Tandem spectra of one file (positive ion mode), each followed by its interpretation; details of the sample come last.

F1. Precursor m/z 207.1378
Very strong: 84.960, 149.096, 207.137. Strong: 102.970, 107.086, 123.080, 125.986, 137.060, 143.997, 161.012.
The ion is C13H19O2+. Estimated probability 1.00. It comes off at 85 s.
Peaks: 107.086: C8H11+; 137.060: C8H9O2+ (C5H10 lost); 149.096: C10H13O+ (C3H6O lost); 207.137: precursor

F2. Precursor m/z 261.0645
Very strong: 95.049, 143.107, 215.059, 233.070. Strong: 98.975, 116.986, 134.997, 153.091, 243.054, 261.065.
Likely metal adduct ion. Estimated probability 0.60. It comes off at 86 s.

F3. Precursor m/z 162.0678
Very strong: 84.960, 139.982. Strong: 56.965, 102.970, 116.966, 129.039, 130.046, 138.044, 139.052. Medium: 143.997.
No annotation. It comes off at 87 s.

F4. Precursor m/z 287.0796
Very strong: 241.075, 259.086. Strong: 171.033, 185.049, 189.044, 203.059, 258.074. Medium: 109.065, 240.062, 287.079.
Likely metal adduct ion. Estimated probability 0.51. It comes off at 88 s.

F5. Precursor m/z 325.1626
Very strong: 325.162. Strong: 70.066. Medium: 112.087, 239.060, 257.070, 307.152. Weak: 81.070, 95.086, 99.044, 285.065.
Losses from the precursor: H2O to 307.152. By mass alone: 95.086 C7H11+, 81.070 C6H9+, 70.066 C4H8N+. It comes off at 89 s.

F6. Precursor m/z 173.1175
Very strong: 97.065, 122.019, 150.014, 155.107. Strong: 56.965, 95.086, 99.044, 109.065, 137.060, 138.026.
Ion C9H17O3+, likely [M+H]+ of C9H16O3; structure open. Estimated probability 0.85. It comes off at 90 s.
Peaks: 95.086: C7H11+ (C2H6O3 lost); 97.065: C6H9O+ (C3H8O2 lost); 99.044: C5H7O2+ (C4H10O lost); 109.065: C7H9O+ (C2H8O2 lost); 155.107: C9H15O2+ (H2O lost)

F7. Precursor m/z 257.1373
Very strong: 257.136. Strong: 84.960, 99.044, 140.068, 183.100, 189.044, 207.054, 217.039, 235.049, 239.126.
Losses from the precursor: H2O to 239.126. It comes off at 91 s.

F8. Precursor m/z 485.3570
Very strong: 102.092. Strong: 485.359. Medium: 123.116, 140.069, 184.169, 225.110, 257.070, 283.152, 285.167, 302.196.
Likely CC1(C)CC(OC(=O)CCC(=O)OC2CC(C)(C)N(CCO)C(C)(C)C2)CC(C)(C)N1CCO (C26H48N2O6, [M+H]+). Estimated probability 0.70. It comes off at 92 s.
Peaks: 102.092: C5H12NO+; 123.116: C9H15+; 184.169: C11H22NO+; 302.196: C15H28NO5+; 485.359: precursor
Possible structures for C26H48N2O6 [M+H]+ (probability): CC1(C)CC(OC(=O)CCC(=O)OC2CC(C)(C)N(CCO)C(C)(C)C2)CC(C)(C)N1CCO: 70%; CCON1C(C)(C)CC(OC(=O)CCC(=O)OC2CC(C)(C)N(OCC)C(C)(C)C2)CC1(C)C: 4%; something else: 26%

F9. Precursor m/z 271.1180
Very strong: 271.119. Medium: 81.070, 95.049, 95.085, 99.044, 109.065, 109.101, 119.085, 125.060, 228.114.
Losses from the precursor: C6H10O4 to 125.060, C6H10O5 to 109.065, C6H8O6 to 95.085. By mass alone: 119.085 C9H11+, 109.101 C8H13+, 95.085 C7H11+, 81.070 C6H9+. Formula candidates: C14H15N4O2+ (score 0.11, explains 95%). It comes off at 93 s.

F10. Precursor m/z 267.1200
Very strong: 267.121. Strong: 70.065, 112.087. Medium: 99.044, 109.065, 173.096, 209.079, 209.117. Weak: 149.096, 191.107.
By mass alone: 70.065 C4H8N+. It comes off at 93 s.

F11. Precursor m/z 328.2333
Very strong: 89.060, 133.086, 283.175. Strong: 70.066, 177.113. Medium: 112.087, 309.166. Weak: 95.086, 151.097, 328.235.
Tentatively CCOCCOCCOCCOCCOCCOCCO (C14H30O7, [M+NH4]+). Likely class: Organooxygen compounds. Estimated probability 0.61. It comes off at 93 s.
Peaks: 89.060: C4H9O2+; 177.113: C8H17O4+; 283.175: C12H27O7+ (C2H7N lost); 328.235: precursor
Possible structures for C14H30O7 [M+NH4]+ (probability): CCOCCOCCOCCOCCOCCOCCO: 61%; something else: 39%

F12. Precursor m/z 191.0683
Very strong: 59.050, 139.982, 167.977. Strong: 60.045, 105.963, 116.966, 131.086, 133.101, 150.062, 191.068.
Tentative composition C9H12NaO3+. This scan alone may not settle the call. Much of the strong signal is not assigned to this ion. It comes off at 93 s.

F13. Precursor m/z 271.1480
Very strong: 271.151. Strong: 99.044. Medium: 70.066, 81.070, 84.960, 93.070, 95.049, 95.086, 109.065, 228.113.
By mass alone: 95.086 C7H11+, 93.070 C7H9+, 81.070 C6H9+, 70.066 C4H8N+. It comes off at 94 s.

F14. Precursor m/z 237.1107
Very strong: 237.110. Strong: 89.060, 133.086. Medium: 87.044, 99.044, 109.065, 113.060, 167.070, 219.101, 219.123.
Losses from the precursor: H2O to 219.101. Formula candidates: C13H17O4+ (score 0.79, explains 87%). If right, neutral C13H16O4, [M+H]+. Assuming C13H17O4+: fragment formulas: 219.101 C13H15O3+, 167.070 C9H11O3+, 113.060 C6H9O2+, 109.065 C7H9O+, 99.044 C5H7O2+, 89.060 C4H9O2+, 87.044 C4H7O2+. It comes off at 95 s.

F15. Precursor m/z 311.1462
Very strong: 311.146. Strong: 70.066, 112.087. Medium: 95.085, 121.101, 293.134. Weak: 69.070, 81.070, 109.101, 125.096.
Losses from the precursor: H2O to 293.134. By mass alone: 109.101 C8H13+, 95.085 C7H11+, 81.070 C6H9+, 70.066 C4H8N+, 69.070 C5H9+. It comes off at 95 s.

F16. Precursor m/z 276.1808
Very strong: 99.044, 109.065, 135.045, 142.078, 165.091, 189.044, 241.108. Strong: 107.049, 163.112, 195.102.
The ion is C13H26NO5+. Likely class: Fatty Acyls. This scan alone may not settle the call. Estimated probability 0.91. It comes off at 95 s.
Peaks: 99.044: C5H7O2+; 107.049: C7H7O+; 109.065: C7H9O+; 135.045: C8H7O2+; 142.078: C11H10+•; 163.112: C11H15O+; 165.091: C10H13O2+; 195.102: C11H15O3+ (C2H11NO2 lost)

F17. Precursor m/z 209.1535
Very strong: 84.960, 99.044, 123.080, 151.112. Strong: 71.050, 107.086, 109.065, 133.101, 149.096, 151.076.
Ion C13H21O2+, likely [M+H]+ of C13H20O2; structure open. Estimated probability 0.85. It comes off at 96 s.
Peaks: 71.050: C4H7O+; 99.044: C5H7O2+; 107.086: C8H11+; 109.065: C7H9O+; 149.096: C10H13O+ (C3H8O lost); 151.076: C9H11O2+ (C4H10 lost); 151.112: C10H15O+ (C3H6O lost)

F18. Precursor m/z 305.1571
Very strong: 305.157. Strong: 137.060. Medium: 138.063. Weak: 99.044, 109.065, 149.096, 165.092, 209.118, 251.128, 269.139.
Tentatively Hexaethylene glycol, OCCOCCOCCOCCOCCOCCO (C12H26O7, [M+Na]+). This ion alone may not settle the call. Estimated probability 0.57. It comes off at 97 s.
Peaks: 99.044: C5H7O2+; 109.065: C7H9O+; 137.060: C8H9O2+; 149.096: C10H13O+; 165.092: C10H13O2+; 209.118: C12H17O3+ (H9NaO4 lost); 305.157: precursor

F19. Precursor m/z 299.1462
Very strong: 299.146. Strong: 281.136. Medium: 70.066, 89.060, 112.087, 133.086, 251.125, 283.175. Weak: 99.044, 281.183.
Losses from the precursor: H2O to 281.136. By mass alone: 89.060 C4H9O2+, 70.066 C4H8N+. It comes off at 97 s.

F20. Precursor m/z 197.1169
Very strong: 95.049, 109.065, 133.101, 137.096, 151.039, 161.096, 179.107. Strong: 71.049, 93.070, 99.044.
Ion C11H17O3+, likely [M+H]+ of C11H16O3; structure open. Estimated probability 0.86. It comes off at 98 s.
Peaks: 71.049: C4H7O+; 93.070: C7H9+; 95.049: C6H7O+; 99.044: C5H7O2+ (C6H10O lost); 109.065: C7H9O+ (C4H8O2 lost); 137.096: C9H13O+ (C2H4O2 lost); 161.096: C11H13O+ (2 H2O lost); 179.107: C11H15O2+ (H2O lost)

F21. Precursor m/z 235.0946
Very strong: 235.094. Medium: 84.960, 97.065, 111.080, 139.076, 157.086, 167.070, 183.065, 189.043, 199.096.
Tentative composition C11H16NaO4+. Estimated probability 0.59. It comes off at 98 s.
Peaks: 97.065: C6H9O+; 111.080: C7H11O+; 139.076: C8H11O2+ (C3H5NaO2 lost); 157.086: C8H13O3+ (C3H3NaO lost); 167.070: C9H11O3+ (C2H5NaO lost); 183.065: C9H11O4+ (C2H5Na lost); 199.096: C10H15O4+ (CHNa lost); 235.094: precursor

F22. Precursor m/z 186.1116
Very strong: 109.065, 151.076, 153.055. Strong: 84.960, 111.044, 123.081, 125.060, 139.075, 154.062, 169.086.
Ion C9H16NO3+, likely [M+NH4]+ of C9H12O3; structure open. Estimated probability 0.75. It comes off at 98 s.
Peaks: 109.065: C7H9O+ (C2H7NO2 lost); 111.044: C6H7O2+ (C3H9NO lost); 125.060: C7H9O2+ (C2H7NO lost); 139.075: C8H11O2+ (CH5NO lost); 151.076: C9H11O2+ (H2O + NH3 lost); 154.062: C8H10O3+•; 169.086: C9H13O3+ (NH3 lost)
Possible structures for C9H12O3 [M+NH4]+ (probability): 1,2,3-trimethoxybenzene, COc1cccc(OC)c1OC: 6%; 1,2,4-Trimethoxybenzene, COc1ccc(OC)c(OC)c1: 4%; something else: 90%

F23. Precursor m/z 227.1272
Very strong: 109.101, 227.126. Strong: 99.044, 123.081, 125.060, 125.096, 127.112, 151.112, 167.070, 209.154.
Formula candidates: C12H19O4+ (score 0.90, explains 91%). Assuming C12H19O4+: main product ions: 167.070 C9H11O3+, 151.112 C10H15O+, 127.112 C8H15O+, 125.060 C7H9O2+, 109.101 C8H13+, 99.044 C5H7O2+. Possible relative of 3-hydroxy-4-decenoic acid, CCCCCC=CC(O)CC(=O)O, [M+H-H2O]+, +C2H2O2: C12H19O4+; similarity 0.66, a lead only. It comes off at 100 s.

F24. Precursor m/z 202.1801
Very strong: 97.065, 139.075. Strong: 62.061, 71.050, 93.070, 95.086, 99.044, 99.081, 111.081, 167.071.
Tentative composition C11H24NO2+. Estimated probability 0.81. It comes off at 102 s.
Peaks: 71.050: C4H7O+; 93.070: C7H9+; 95.086: C7H11+; 97.065: C6H9O+; 99.044: C5H7O2+; 99.081: C6H11O+; 111.081: C7H11O+ (C4H13NO lost)

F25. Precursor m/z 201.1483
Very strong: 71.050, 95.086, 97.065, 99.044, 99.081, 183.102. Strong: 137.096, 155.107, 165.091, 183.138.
Ion C11H21O3+, likely [M+H]+ of C11H20O3; structure open. Estimated probability 0.86. It comes off at 102 s.
Peaks: 71.050: C4H7O+; 95.086: C7H11+; 97.065: C6H9O+; 99.044: C5H7O2+; 99.081: C6H11O+; 137.096: C9H13O+ (C2H8O2 lost); 155.107: C9H15O2+ (C2H6O lost); 183.138: C11H19O2+ (H2O lost)

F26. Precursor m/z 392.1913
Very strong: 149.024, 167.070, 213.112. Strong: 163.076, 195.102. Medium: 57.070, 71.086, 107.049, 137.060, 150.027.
Tentatively Dihydrosyringin, COc1cc(CCCO)cc(OC)c1OC1OC(CO)C(O)C(O)C1O or a related isomer (C17H26O9, [M+NH4]+). Likely class: Organooxygen compounds. Estimated probability 0.62. It comes off at 103 s.
Peaks: 57.070: C4H9+; 71.086: C5H11+; 107.049: C7H7O+; 137.060: C8H9O2+; 149.024: C8H5O3+; 163.076: C10H11O2+; 167.070: C9H11O3+; 195.102: C11H15O3+; 213.112: C11H17O4+
Possible structures for C17H26O9 [M+NH4]+ (probability): Dihydrosyringin, COc1cc(CCCO)cc(OC)c1OC1OC(CO)C(O)C(O)C1O: 62%; something else: 38%

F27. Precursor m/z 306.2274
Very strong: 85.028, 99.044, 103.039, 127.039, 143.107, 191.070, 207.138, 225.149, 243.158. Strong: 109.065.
Ion C15H32NO5+, likely [M+NH4]+ of C15H28O5; structure open. This scan alone may not settle the call. Estimated probability 0.71. It comes off at 103 s.
Peaks: 85.028: C4H5O2+; 99.044: C5H7O2+; 103.039: C4H7O3+; 109.065: C7H9O+; 127.039: C6H7O3+; 143.107: C8H15O2+; 207.138: C13H19O2+ (C2H13NO3 lost); 225.149: C13H21O3+ (C2H11NO2 lost); 243.158: C13H23O4+ (C2H9NO lost)

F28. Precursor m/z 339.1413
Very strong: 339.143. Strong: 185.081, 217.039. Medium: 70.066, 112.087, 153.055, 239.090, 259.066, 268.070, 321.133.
Losses from the precursor: H2O to 321.133. By mass alone: 153.055 C8H9O3+, 70.066 C4H8N+. It comes off at 104 s.

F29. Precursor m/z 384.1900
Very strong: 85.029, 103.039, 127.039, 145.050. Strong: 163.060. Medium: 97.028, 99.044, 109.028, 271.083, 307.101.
By mass alone: 103.039 C4H7O3+, 85.029 C4H5O2+. It comes off at 104 s.

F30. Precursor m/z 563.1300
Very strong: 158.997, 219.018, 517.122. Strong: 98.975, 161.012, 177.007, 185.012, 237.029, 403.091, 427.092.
Formula candidates: C19H33O15P2+ (score 0.16, explains 100%). It comes off at 104 s.

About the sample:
Organism or sample type: Homo sapiens
Instrument: Q Exactive
Material: anal region
Extract: ethanol-water (9:1)
Method: C18 positive ESI, Q Exactive
Clinical group: healthy
Project: Amerindians UrbanizationGradient
